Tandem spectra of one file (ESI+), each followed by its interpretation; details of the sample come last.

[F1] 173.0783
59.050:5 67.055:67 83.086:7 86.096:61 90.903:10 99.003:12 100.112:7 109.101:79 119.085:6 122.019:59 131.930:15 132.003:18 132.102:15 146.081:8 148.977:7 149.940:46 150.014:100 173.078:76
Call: Small ions: 59.050 C3H7O+. Retention 3.3 min.

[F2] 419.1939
71.086:2[C5H11+] 84.081:2[C5H10N+] 85.102:1[C6H13+] 88.959:2 91.924:2 147.044:2[C9H7O2+] 167.070:10[C9H11O3+] 177.054:2[C10H9O3+] 181.050:4[C9H9O4+] 187.936:2 209.080:2[C11H13O4+] 419.195:100[precursor]
Call: Ion C23H28N2NaO4+, likely [M+Na]+ of C23H28N2O4; structure open. Class: Cinnamic acids and derivatives. Another ion of the same compound would help confirm this. Retention 2.9 min.

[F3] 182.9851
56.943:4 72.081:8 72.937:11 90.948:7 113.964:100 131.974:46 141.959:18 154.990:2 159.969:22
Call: Likely inorganic or metal-containing ion. Retention 2.6 min.

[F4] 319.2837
67.055:39[C5H7+] 69.070:37[C5H9+] 81.070:64[C6H9+] 83.086:20[C6H11+] 85.101:18[C6H13+] 93.070:18[C7H9+] 95.085:73[C7H11+] 97.101:17[C7H13+] 109.101:40[C8H13+] 113.096:21[C7H13O+] 121.101:22[C9H13+] 123.117:22[C9H15+] 130.065:21 135.117:23[C10H15+] 144.081:100 145.084:37 265.252:35[C18H33O+ (3 H2O lost)] 283.263:26[C18H35O2+ (2 H2O lost)]
Call: Ion C18H39O4+, likely [M+H]+ of C18H38O4; structure open. Retention 3.3 min.

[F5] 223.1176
73.029:100[C3H5O2+] 89.060:45[C4H9O2+] 113.964:13 131.974:2 133.086:14[C6H13O3+ (C3H6O3 lost)] 137.964:3 141.958:11 155.975:18 156.982:5 159.969:12 162.055:6 174.993:3 176.980:5 177.956:9 195.123:5[C8H19O5+ (CO lost)] 199.996:5 200.972:15
Call: Tentatively 2-[2-[2-(2-hydroxyethoxy)ethoxy]ethoxy]ethyl formate, O=COCCOCCOCCOCCO (C9H18O6, [M+H]+). Class: Carboxylic acids and derivatives. Retention 2.7 min.
Structure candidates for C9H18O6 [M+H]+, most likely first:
- 2-[2-[2-(2-hydroxyethoxy)ethoxy]ethoxy]ethyl formate, O=COCCOCCOCCOCCO 0.51
- not listed 0.49

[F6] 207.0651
73.029:5[C3H5O2+] 84.960:93 91.054:27[C7H7+] 102.970:23 119.049:67[C8H7O+ (C3H4O3 lost)] 120.052:3 120.981:8 125.986:16 143.997:46 147.044:63[C9H7O2+ (C2H4O2 lost)] 157.040:5 164.047:3 165.114:5 175.039:100[C10H7O3+ (CH4O lost)] 176.042:7 179.070:9[C10H11O3+ (CO lost)] 192.042:3 207.065:36[precursor]
Call: [M+H-H2O]+ of C11H12O5; probably Sinapic acid, COc1cc(C=CC(=O)O)cc(OC)c1O or a near isomer. Class: Cinnamic acids and derivatives. Retention 2.8 min.
Structure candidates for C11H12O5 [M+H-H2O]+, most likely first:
- Sinapic acid, COc1cc(C=CC(=O)O)cc(OC)c1O 0.42
- not listed 0.58

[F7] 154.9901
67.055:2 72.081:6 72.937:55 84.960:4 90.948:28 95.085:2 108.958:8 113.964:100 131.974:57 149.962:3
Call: Likely inorganic or metal-containing ion. Retention 2.5 min.

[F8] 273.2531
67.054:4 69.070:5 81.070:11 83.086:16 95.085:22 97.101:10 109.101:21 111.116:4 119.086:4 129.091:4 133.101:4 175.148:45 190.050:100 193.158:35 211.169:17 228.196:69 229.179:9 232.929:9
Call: Precursor loses C2H7N to 228.196. Small ions: 97.101 C7H13+, 95.085 C7H11+, 83.086 C6H11+, 69.070 C5H9+. Retention 3.3 min.

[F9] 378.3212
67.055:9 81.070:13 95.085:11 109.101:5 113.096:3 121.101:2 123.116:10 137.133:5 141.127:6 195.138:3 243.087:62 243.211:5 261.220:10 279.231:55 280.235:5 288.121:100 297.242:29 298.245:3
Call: Best ion formula, uncertain: C20H44NO5+. This scan alone may not settle the call. Some main peaks are unassigned, so the spectrum may be mixed. Retention 3.1 min.

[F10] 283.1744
67.055:12[C5H7+] 69.070:9[C5H9+] 71.086:6[C5H11+] 73.029:14[C3H5O2+] 81.070:22[C6H9+] 83.086:8[C6H11+] 85.101:17[C6H13+] 87.044:11[C4H7O2+] 89.060:100[C4H9O2+ (*CCOCCO)] 95.086:35[C7H11+] 97.101:7[C7H13+] 109.101:14[C8H13+] 113.096:17[C7H13O+] 121.101:10[C9H13+] 133.086:47[C6H13O3+ (*CCOCCOCCO)] 135.117:8[C10H15+] 177.113:7[C8H17O4+ (*CCOCCOCCOCCO)] 239.149:13[C10H23O6+ (C2H4O lost)]
Call: Likely Hexaethylene glycol, OCCOCCOCCOCCOCCOCCO (C12H26O7, [M+H]+). Class: Organooxygen compounds. Retention 3.2 min.
Structure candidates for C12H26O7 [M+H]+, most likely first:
- Hexaethylene glycol, OCCOCCOCCOCCOCCOCCO 0.89
- not listed 0.11

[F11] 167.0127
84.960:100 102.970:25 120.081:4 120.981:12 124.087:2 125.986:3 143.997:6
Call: Likely inorganic or metal-containing ion. Retention 3.1 min.

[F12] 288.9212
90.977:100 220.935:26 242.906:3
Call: Likely inorganic or metal-containing ion. This scan alone may not settle the call. Retention 2.6 min.

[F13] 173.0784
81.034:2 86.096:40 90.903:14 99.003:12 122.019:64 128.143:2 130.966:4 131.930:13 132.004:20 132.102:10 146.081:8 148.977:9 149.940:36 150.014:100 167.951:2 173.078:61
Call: No annotation. Retention 2.7 min.

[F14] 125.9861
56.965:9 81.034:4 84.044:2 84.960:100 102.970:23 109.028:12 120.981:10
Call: Reads as calcium adduct ion (CaC3H4NO2+). Retention 3.1 min.

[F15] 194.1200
58.066:14[C3H8N+] 87.044:2 89.060:21 93.070:2 105.070:3[C8H9+ (C3H7NO2 lost)] 107.049:3[C7H7O+ (C4H9NO lost)] 133.065:3[C9H9O+ (C2H7NO lost)] 133.086:6 135.044:51[C8H7O2+ (C3H9N lost)] 136.047:2 152.071:4[C8H10NO2+ (C3H6 lost)] 152.107:7[C9H14NO+ (C2H2O lost)] 161.060:4 180.102:4[C10H14NO2+ (CH2 lost)] 194.117:100[precursor]
Call: Ion C11H16NO2+, likely [M+H]+ of C11H15NO2; structure open. Retention 3.3 min.
Structure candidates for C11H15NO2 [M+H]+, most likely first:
- Butyl 4-aminobenzoate, CCCCOC(=O)c1ccc(N)cc1 0.20
- pentyl pyridine-4-carboxylate, CCCCCOC(=O)c1ccncc1 0.04
- not listed 0.76

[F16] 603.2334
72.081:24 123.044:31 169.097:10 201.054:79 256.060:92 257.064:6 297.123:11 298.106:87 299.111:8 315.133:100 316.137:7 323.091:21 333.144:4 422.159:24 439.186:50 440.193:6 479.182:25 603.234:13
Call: Candidate ion formulas, none certain: C33H35N2O9+ (score 0.09, explains 94%). Small ions: 123.044 C7H7O2+, 72.081 C4H10N+. Retention 2.7 min.

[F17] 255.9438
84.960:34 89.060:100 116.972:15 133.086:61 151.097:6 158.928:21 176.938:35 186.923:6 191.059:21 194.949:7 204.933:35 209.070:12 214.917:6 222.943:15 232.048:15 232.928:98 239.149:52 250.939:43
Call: Likely inorganic or metal-containing ion. Retention 2.6 min.

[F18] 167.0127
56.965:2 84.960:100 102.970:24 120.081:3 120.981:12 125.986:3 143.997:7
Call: Likely inorganic or metal-containing ion. Retention 2.8 min.

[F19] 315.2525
67.055:55[C5H7+] 69.070:17[C5H9+] 81.070:85[C6H9+] 85.101:37[C6H13+] 93.070:16[C7H9+] 95.085:67[C7H11+] 109.101:27[C8H13+] 113.096:51[C7H13O+] 121.101:17[C9H13+] 123.117:34[C9H15+] 133.101:23[C10H13+] 135.117:17[C10H15+] 137.133:19[C10H17+] 149.132:27[C11H17+] 159.117:16[C12H15+] 195.138:19 261.221:18[C18H29O+ (3 H2O lost)] 279.231:100[C18H31O2+ (2 H2O lost)]
Call: Ion C18H35O4+, likely [M+H]+ of C18H34O4; structure open. Class: Fatty Acyls. Retention 3.1 min.

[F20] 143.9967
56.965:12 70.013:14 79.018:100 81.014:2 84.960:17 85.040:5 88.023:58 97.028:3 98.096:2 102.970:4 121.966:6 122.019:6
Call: Small ions: 79.018 C5H3O+. Retention 3.3 min.

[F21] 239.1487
73.029:15[C3H5O2+] 87.044:4 89.060:100[C4H9O2+ (*CCOCCO)] 107.070:4[C4H11O3+ (*OCCOCCO)] 133.086:36[C6H13O3+ (*CCOCCOCCO)] 151.097:4 175.039:3 177.112:5[C8H17O4+ (*CCOCCOCCOCCO)] 195.123:12[C8H19O5+ (C2H4O lost)] 207.065:6 239.149:6[precursor]
Call: Likely pentaethylene glycol, OCCOCCOCCOCCOCCO (C10H22O6, [M+H]+). Class: Organooxygen compounds. Retention 2.9 min.
Structure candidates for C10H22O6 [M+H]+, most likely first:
- pentaethylene glycol, OCCOCCOCCOCCOCCO 0.88
- not listed 0.12

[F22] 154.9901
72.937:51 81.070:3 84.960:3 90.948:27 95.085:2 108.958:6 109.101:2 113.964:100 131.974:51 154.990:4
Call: Likely inorganic or metal-containing ion. Retention 3.0 min.

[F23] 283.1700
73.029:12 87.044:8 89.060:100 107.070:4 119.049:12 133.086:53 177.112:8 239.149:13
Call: Small ions: 133.086 C6H13O3+, 89.060 C4H9O2+, 87.044 C4H7O2+, 73.029 C3H5O2+. Commonly read as 133.086 (polyethylene glycol unit), 89.060 (polyethylene glycol unit), though other structures fit. Retention 3.0 min.

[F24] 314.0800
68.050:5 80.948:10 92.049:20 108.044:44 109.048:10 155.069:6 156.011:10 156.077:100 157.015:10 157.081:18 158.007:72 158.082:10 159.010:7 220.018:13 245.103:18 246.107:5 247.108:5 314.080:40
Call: Small ions: 158.082 C7H12NO3+, 156.077 C6H10N3O2+, 108.044 C6H6NO+, 92.049 C6H6N+, 68.050 C4H6N+. Retention 2.6 min.

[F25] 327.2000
73.029:17[C3H5O2+] 87.044:9[C4H7O2+] 89.060:100[C4H9O2+ (*CCOCCO)] 133.086:60[C6H13O3+ (*CCOCCOCCO)] 177.113:12[C8H17O4+ (*CCOCCOCCOCCO)] 247.154:3 256.158:3 265.163:15[C12H25O6+ (*CCOCCOCCOCCOCCOCCO)] 274.168:3 283.175:14[C12H27O7+ (C2H4O lost)] 311.169:2 327.198:5[precursor]
Call: Likely heptaethylene glycol, OCCOCCOCCOCCOCCOCCOCCO (C14H30O8, [M+H]+). Class: Organooxygen compounds. Retention 3.2 min.
Structure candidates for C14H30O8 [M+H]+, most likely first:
- heptaethylene glycol, OCCOCCOCCOCCOCCOCCOCCO 0.73
- not listed 0.27

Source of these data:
Source given for the study: environmental samples
Instrument: Q Exactive
Preparation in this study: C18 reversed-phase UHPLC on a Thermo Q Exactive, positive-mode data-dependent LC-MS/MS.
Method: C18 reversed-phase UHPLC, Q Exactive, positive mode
Dataset: EMP 500 Metabolomics
Tags: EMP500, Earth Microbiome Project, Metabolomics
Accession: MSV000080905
